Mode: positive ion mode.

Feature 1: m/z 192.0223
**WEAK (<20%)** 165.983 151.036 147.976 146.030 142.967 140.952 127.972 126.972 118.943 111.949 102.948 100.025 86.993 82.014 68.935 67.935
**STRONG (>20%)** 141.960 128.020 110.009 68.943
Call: Likely inorganic or metal-containing ion. Observed at 14.1 min.

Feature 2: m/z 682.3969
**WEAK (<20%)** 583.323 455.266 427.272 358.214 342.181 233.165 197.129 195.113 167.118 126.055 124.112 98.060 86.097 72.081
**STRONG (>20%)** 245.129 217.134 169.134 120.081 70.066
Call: By mass alone: 169.134 C9H17N2O+, 167.118 C9H15N2O+, 126.055 C6H8NO2+, 124.112 C8H14N+, 120.081 C8H10N+, 98.060 C5H8NO+, 86.097 C5H12N+, 72.081 C4H10N+, 70.066 C4H8N+. Possible markers: 120.081 (phenylalanine immonium), 70.066 (proline immonium). Observed at 5.5 min.

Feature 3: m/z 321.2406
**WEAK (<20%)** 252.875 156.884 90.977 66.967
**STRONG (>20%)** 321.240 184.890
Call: Ion formula C18H34NaO3+; adduct and structure open. Another ion of the same compound would help confirm this. Observed at 11.5 min.

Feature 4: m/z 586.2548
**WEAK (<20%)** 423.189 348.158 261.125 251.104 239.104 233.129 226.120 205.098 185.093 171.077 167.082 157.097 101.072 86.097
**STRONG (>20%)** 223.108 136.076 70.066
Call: By mass alone: 167.082 C8H11N2O2+, 157.097 C7H13N2O2+, 136.076 C8H10NO+, 86.097 C5H12N+, 70.066 C4H8N+. Possible markers: 136.076 (tyrosine immonium), 70.066 (proline immonium). Observed at 3.6 min.

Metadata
Organism: Bifidobacterium longum subsp. infantis
Acquired on: Q Exactive
Study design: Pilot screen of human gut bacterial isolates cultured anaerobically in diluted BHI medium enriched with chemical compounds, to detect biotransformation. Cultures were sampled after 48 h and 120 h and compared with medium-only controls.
Extract: methanol-water (4:1)
Medium: diluted BHI (5x) with added chemical compounds
Setting: anaerobic culture
Method: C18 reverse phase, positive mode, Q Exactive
Time: 120 h
Data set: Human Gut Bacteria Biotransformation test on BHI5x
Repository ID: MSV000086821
